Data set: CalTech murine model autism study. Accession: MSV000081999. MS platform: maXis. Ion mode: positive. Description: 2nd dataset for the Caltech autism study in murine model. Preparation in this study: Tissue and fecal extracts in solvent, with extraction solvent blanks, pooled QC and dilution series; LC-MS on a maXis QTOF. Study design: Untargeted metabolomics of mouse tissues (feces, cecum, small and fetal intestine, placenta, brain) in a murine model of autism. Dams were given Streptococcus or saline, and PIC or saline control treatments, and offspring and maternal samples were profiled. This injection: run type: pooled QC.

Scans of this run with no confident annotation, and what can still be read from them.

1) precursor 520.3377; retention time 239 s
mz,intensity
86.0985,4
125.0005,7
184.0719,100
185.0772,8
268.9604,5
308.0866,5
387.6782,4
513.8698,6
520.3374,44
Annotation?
Tentatively the lipid LPC 18:2 (C26H50NO7P, [M+H]+).
Annotated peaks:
  125.0005 = C2H6O4P+
  184.0719 = C5H15NO4P+
  520.3374 = C26H51NO7P+ precursor

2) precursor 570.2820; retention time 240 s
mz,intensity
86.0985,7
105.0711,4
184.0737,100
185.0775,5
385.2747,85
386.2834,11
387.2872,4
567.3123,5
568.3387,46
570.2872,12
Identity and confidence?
Ion C28H45NO9P+, likely [M+H]+ of C28H44NO9P; structure open.
Annotated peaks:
  184.0737 = C5H15NO4P+
  385.2747 = C25H37O3+
  570.2872 = C28H45NO9P+ precursor

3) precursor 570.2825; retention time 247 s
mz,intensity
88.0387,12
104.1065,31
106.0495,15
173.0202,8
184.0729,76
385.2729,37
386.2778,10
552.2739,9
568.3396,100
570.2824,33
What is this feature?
Composition C28H45NO9P+; not identified further.
Annotated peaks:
  88.0387 = C3H6NO2+
  104.1065 = C5H14NO+
  106.0495 = C3H8NO3+
  173.0202 = C3H10O6P+
  184.0729 = C5H15NO4P+
  385.2729 = C25H37O3+
  552.2739 = C28H43NO8P+
  570.2824 = C28H45NO9P+ precursor

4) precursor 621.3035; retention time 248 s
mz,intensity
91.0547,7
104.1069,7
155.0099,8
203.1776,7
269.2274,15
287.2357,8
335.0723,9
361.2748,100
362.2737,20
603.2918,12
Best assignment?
Probably LPI 20:4, C29H49O12P, as [M+H]+.
Annotated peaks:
  91.0547 = C7H7+
  155.0099 = C3H8O5P+
  287.2357 = C20H31O+
  335.0723 = C9H20O11P+
  361.2748 = C23H37O3+
  603.2918 = C29H48O11P+

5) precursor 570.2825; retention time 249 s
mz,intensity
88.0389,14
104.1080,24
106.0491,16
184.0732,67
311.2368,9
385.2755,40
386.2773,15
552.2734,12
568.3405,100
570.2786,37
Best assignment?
Composition C28H45NO9P+; not identified further.
Annotated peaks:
  88.0389 = C3H6NO2+
  106.0491 = C3H8NO3+
  184.0732 = C5H15NO4P+
  311.2368 = C22H31O+
  552.2734 = C28H43NO8P+
  570.2786 = C28H45NO9P+ precursor

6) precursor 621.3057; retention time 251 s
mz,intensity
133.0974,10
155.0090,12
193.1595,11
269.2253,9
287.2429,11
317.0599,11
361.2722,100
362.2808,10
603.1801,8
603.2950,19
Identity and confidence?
Tentatively the lipid LPI 20:4 (C29H49O12P, [M+H]+). A better scan would help confirm this.
Annotated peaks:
  155.0090 = C3H8O5P+
  269.2253 = C20H29+
  361.2722 = C23H37O3+
  362.2808 = C23H38O3+•
  603.2950 = C29H48O11P+

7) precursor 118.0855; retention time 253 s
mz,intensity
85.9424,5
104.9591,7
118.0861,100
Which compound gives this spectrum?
Tentative composition C5H12NO2+. A better scan would help confirm this.

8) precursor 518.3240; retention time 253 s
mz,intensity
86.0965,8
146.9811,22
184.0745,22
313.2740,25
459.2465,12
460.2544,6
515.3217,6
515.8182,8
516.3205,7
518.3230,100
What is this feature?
Probably LPC 16:0, C24H50NO7P, as [M+Na]+.
Annotated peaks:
  86.0965 = C5H12N+
  146.9811 = C2H5NaO4P+
  184.0745 = C12H10NO+
  313.2740 = C19H37O3+
  459.2465 = C21H41NaO7P+
  518.3230 = C24H50NNaO7P+ precursor

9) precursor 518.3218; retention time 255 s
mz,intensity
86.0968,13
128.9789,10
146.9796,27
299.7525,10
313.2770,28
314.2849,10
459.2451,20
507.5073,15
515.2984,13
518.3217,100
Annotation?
Tentatively the lipid LPC 16:0 (C24H50NO7P, [M+Na]+).

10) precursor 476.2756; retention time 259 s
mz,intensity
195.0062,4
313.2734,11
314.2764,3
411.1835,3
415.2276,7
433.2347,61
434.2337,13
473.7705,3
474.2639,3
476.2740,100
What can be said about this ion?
Composition C21H44NNaO7P+; not identified further. A better scan would help confirm this.

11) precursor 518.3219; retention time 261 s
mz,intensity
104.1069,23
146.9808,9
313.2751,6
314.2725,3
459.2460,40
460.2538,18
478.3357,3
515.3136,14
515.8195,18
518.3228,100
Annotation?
Probably LPC 16:0, C24H50NO7P, as [M+Na]+.
Annotated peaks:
  104.1069 = C5H14NO+
  146.9808 = C2H5NaO4P+
  459.2460 = C21H41NaO7P+
  518.3228 = C24H50NNaO7P+ precursor

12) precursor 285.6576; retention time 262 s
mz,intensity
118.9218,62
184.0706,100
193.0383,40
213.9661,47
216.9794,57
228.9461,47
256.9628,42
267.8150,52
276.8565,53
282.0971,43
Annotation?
Reads as inorganic or metal-containing ion.

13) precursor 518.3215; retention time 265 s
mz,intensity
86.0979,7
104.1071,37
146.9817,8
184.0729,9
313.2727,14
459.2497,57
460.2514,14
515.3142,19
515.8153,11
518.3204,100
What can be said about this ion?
Probably LPC 16:0, C24H50NO7P, as [M+Na]+.
Annotated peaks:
  104.1071 = C5H14NO+
  146.9817 = C2H5NaO4P+
  313.2727 = C19H37O3+
  459.2497 = C21H41NaO7P+
  518.3204 = C24H50NNaO7P+ precursor

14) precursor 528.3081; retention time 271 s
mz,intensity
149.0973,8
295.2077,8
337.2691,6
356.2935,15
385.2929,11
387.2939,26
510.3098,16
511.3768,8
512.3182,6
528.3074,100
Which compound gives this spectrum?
Tentative composition C27H47NO7P+. A better scan would help confirm this.

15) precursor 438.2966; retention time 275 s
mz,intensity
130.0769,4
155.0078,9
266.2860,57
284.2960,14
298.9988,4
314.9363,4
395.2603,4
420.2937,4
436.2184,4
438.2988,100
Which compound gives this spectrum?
Composition C21H45NO6P+; not identified further.

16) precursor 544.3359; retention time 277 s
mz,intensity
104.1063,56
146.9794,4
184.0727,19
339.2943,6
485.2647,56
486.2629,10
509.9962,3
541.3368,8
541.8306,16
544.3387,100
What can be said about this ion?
Ion C26H52NNaO7P+, likely [M+Na]+ of C26H52NO7P; structure open. A better scan would help confirm this.
Annotated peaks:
  104.1063 = C5H14NO+
  485.2647 = C23H43NaO7P+
  544.3387 = C26H52NNaO7P+ precursor

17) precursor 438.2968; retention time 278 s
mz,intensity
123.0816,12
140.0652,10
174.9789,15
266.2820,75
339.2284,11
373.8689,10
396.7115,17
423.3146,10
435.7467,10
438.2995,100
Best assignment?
Tentative composition C21H45NO6P+.

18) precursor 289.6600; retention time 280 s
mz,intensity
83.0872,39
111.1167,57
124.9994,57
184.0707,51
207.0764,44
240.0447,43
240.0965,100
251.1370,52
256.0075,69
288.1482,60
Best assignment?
No formula scored well. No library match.

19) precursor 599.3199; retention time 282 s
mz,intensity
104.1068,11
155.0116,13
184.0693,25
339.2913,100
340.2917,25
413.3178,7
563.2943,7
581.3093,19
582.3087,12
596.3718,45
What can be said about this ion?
Tentative composition C27H52O12P+. A better scan would help confirm this.

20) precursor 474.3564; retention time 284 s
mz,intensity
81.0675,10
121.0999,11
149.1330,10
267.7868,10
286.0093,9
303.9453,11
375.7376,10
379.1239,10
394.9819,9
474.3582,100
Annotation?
Tentative composition C29H48NO4+.

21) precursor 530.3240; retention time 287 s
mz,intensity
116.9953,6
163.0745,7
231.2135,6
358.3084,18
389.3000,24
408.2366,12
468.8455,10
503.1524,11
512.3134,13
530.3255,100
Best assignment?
Ion C27H49NO7P+, likely [M+H]+ of C27H48NO7P; structure open.

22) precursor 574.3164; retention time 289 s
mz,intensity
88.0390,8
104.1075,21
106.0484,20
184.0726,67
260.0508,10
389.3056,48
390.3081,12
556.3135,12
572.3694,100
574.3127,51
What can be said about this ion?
Composition C28H49NO9P+; not identified further.
Annotated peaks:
  88.0390 = C3H6NO2+
  104.1075 = C5H14NO+
  184.0726 = C5H15NO4P+
  260.0508 = C6H15NO8P+
  389.3056 = C25H41O3+
  574.3127 = C28H49NO9P+ precursor

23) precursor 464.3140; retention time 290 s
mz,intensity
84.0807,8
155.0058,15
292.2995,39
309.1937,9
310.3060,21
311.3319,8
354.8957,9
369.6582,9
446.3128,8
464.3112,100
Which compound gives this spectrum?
Tentative composition C23H47NO6P+.

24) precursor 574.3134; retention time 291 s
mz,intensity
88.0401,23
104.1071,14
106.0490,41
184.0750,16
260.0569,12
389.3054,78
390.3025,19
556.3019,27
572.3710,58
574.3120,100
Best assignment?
Probably LPS 22:4, C28H48NO9P, as [M+H]+.
Annotated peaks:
  88.0401 = C3H6NO2+
  104.1071 = C5H14NO+
  106.0490 = C3H8NO3+
  184.0750 = C12H10NO+
  389.3054 = C25H41O3+
  556.3019 = C28H47NO8P+
  574.3120 = C28H49NO9P+ precursor

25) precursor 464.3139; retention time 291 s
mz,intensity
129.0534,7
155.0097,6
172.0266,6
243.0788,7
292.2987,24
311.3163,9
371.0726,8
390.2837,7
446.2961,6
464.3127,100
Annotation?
Composition C23H47NO6P+; not identified further. A better scan would help confirm this.

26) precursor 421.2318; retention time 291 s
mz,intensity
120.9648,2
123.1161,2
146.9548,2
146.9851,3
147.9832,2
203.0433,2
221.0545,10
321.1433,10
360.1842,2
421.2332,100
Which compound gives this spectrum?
[M+Na]+ of C18H39O7P; best candidate, uncertain: Tri(butoxyethyl)phosphate, CCCCOCCOP(=O)(OCCOCCCC)OCCOCCCC.
Annotated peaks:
  123.1161 = C9H15+
  203.0433 = C6H13NaO4P+
  221.0545 = C6H15NaO5P+
  321.1433 = C12H27NaO6P+
  421.2332 = C18H39NaO7P+ precursor
Chance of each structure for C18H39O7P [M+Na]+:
  0.61 Tri(butoxyethyl)phosphate, CCCCOCCOP(=O)(OCCOCCCC)OCCOCCCC
  0.39 not listed

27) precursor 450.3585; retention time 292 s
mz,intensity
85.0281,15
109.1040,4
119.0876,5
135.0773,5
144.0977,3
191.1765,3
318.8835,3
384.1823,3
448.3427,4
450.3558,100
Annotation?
Tentative composition C27H48NO4+.

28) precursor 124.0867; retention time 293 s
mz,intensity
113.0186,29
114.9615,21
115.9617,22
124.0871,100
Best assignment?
Tentative composition C6H10N3+.

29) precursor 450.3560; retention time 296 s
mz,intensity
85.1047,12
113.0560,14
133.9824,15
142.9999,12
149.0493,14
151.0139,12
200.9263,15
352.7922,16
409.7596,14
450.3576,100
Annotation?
Tentative composition C27H48NO4+. A better scan would help confirm this. Some main peaks are unassigned, so the spectrum may be mixed.

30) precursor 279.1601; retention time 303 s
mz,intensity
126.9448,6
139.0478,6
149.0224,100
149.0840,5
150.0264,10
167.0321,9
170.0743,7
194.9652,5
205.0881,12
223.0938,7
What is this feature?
Ion C16H23O4+, likely [M+H]+ of C16H22O4; structure open. Class: Benzene and substituted derivatives. A better scan would help confirm this.
Annotated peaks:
  149.0224 = C8H5O3+

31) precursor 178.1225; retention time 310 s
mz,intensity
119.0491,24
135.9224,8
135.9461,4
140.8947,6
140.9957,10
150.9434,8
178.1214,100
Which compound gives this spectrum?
Tentative composition C11H16NO+. A better scan would help confirm this.

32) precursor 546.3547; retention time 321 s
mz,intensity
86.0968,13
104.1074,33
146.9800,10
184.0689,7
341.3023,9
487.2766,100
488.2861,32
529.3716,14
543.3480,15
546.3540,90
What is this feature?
Tentatively the lipid LPC 18:0 (C26H54NO7P, [M+Na]+).
Annotated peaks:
  86.0968 = C5H12N+
  104.1074 = C5H14NO+
  341.3023 = C21H41O3+
  487.2766 = C23H45NaO7P+
  546.3540 = C26H54NNaO7P+ precursor

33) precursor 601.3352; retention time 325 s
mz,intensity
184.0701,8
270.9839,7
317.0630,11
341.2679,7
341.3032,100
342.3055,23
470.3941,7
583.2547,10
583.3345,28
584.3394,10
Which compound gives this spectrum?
Probably LPI 18:0, C27H53O12P, as [M+H]+.
Annotated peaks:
  270.9839 = C6H8O10P+
  341.2679 = C20H37O4+
  341.3032 = C21H41O3+

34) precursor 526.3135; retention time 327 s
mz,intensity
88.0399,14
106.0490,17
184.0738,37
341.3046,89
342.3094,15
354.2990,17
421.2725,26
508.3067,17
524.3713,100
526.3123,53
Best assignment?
Composition C24H49NO9P+; not identified further. Class: Glycerophospholipids.
Annotated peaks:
  88.0399 = C3H6NO2+
  106.0490 = C3H8NO3+
  184.0738 = C5H15NO4P+
  341.3046 = C21H41O3+
  354.2990 = C21H40NO3+
  421.2725 = C21H42O6P+
  526.3123 = C24H49NO9P+ precursor
